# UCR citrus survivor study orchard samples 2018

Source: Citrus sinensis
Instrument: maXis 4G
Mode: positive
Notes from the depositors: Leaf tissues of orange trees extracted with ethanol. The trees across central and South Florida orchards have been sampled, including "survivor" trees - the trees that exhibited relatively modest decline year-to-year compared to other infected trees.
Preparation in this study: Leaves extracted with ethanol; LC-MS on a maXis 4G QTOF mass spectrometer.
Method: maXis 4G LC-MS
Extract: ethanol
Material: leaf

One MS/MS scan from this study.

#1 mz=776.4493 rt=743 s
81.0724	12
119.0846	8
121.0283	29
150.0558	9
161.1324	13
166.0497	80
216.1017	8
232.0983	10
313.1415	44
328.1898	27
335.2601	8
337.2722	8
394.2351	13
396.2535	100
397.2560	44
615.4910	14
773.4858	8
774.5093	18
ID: Fragments with one fitting formula: 161.1324 C12H17+. No formula scored well. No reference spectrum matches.
